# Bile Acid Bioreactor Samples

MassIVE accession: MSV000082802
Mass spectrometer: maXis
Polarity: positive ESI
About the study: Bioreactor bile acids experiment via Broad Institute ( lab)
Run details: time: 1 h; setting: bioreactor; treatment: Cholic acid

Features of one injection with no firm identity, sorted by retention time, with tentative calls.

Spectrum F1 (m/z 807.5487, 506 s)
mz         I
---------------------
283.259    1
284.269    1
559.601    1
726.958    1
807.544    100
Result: Tentative composition C40H80NaO14+. This ion alone may not settle the call.

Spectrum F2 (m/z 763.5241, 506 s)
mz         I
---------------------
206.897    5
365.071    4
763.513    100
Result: Tentative composition C38H76NaO13+. This scan alone may not settle the call.

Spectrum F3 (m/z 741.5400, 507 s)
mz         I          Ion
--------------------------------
133.087    10         C6H13O3+
195.003    19
283.264    100        C18H35O2+
284.268    29
474.659    4
Result: [M+H]+ of C38H76O13; a weak lead is CCCCCCCCCCCCCCCC(=O)OCCOCCOCCOCCOCCOCCOCCOCCOCCOCCOCCO or something close to it. This scan alone may not settle the call. (p = 0.64).
Structure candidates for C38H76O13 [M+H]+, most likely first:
- CCCCCCCCCCCCCCCC(=O)OCCOCCOCCOCCOCCOCCOCCOCCOCCOCCOCCO, p=0.64
- not listed, p=0.36
